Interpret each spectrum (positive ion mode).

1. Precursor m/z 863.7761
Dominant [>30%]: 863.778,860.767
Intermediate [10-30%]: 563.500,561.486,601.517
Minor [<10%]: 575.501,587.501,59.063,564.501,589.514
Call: Ion formula probably C53H103N2O6+. Another ion of the same compound would help confirm this. Estimated probability 0.81. RT 622 s.
Assigned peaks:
- 863.778 precursor
- 601.517 C34H69N2O6+
- 587.501 C33H67N2O6+

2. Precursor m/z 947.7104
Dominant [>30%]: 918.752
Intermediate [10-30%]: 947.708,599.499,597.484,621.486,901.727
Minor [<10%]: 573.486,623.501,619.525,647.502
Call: Ion formula probably C61H96NaO6+. This scan alone may not settle the call. Some main peaks are unassigned, so the spectrum may be mixed. RT 593 s.

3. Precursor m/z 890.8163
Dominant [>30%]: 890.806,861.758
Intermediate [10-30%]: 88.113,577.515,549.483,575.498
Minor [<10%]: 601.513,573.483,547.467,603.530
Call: Ion formula probably C56H108NO6+. Estimated probability 0.79. RT 612 s.
Assigned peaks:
- 890.806 precursor
- 603.530 C39H71O4+
- 577.515 C37H69O4+
- 575.498 C37H67O4+
- 549.483 C35H65O4+
- 547.467 C35H63O4+

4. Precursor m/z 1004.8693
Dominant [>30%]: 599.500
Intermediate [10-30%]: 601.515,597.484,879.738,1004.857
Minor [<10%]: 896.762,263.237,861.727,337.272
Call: Ion formula probably C65H114NO6+. RT 605 s.
Assigned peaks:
- 1004.857 precursor
- 896.762 C57H102NO6+ loss of C8H12
- 879.738 C57H99O6+ loss of C8H15N
- 601.515 C39H69O4+
- 599.500 C39H67O4+
- 597.484 C39H65O4+

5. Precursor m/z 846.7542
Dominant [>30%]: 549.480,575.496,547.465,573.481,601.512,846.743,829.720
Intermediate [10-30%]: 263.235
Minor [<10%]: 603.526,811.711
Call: Ion formula probably C53H100NO6+. Another ion of the same compound would help confirm this. RT 611 s.

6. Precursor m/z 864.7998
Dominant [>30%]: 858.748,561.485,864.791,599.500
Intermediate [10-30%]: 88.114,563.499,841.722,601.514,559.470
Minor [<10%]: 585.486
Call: Ion formula probably C54H106NO6+. This scan alone may not settle the call. Some main peaks are unassigned, so the spectrum may be mixed. RT 609 s.

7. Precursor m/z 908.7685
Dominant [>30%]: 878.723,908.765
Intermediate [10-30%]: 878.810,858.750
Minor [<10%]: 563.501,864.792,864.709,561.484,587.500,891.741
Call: Ion formula probably C58H102NO6+. Estimated probability 0.88. RT 610 s.
Assigned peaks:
- 908.765 precursor
- 891.741 C58H99O6+ loss of NH3
- 878.723 C56H96NO6+ loss of C2H6
- 864.709 C55H94NO6+ loss of C3H8
- 858.750 C54H100NO6+ loss of C4H2
- 587.500 C38H67O4+
- 563.501 C36H67O4+
- 561.484 C36H65O4+

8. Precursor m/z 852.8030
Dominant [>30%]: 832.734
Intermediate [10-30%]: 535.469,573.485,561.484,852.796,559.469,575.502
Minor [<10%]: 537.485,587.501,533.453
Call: Ion formula probably C53H106NO6+. Some main peaks are unassigned, so the spectrum may be mixed. RT 606 s.

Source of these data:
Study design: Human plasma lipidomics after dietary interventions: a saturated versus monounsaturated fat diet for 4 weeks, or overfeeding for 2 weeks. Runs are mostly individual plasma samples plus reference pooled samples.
Run type: pooled QC
Project: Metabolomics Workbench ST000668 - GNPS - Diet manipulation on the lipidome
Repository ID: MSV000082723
